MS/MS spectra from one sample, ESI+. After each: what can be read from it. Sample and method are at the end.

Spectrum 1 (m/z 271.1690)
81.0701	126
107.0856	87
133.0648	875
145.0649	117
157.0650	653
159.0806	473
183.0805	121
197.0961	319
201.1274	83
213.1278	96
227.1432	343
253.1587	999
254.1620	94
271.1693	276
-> Likely Estrone, CC12CCC3c4ccc(O)cc4CCC3C1CCC2=O or a close isomer (C18H22O2, [M+H]+). Likely class: Steroids and steroid derivatives. (p = 0.81). Elutes at 3.0 min.
Fragment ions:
- 81.0701 = C6H9+ (loss of C12H14O2)
- 107.0856 = C8H11+ (loss of C10H12O2)
- 133.0648 = C9H9O+ (loss of C9H14O)
- 145.0649 = C10H9O+ (loss of C8H14O)
- 157.0650 = C11H9O+ (loss of C7H14O)
- 159.0806 = C11H11O+ (loss of C7H12O)
- 183.0805 = C13H11O+ (loss of C5H12O)
- 197.0961 = C14H13O+ (loss of C4H10O)
- 201.1274 = C14H17O+ (loss of C4H6O)
- 213.1278 = C15H17O+ (loss of C3H6O)
- 227.1432 = C16H19O+ (loss of C2H4O)
- 253.1587 = C18H21O+ (loss of H2O)
- 271.1693 = C18H23O2+ (precursor)
Possible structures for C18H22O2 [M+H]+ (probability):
- Estrone, CC12CCC3c4ccc(O)cc4CCC3C1CCC2=O 26%
- CC12CCC(=O)C1C1CCc3cc(O)ccc3C1CC2 5%
- CC12CCC3c4ccc(O)cc4CCC3C1CC(=O)C2 3%
- CC12CCC3c4ccc(O)cc4CCC3C1CC1OC12 3%
- something else 63%

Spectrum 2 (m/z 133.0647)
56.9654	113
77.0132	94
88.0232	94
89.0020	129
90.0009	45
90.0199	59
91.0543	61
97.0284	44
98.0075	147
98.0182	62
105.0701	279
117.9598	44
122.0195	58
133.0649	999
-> Composition C9H9O+; not identified further. Elutes at 3.0 min.

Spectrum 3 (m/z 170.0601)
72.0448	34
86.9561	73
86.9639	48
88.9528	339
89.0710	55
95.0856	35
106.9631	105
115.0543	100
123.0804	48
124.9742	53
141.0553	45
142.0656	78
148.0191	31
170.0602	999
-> Composition C11H8NO+; not identified further. This scan alone may not settle the call. Elutes at 3.0 min.

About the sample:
Sample origin: Homo sapiens
MS platform: Q Exactive
This injection: material: standard mix of compounds; method: C18 positive ESI, Q Exactive; run type: standard
Title: Amerindians UrbanizationGradient
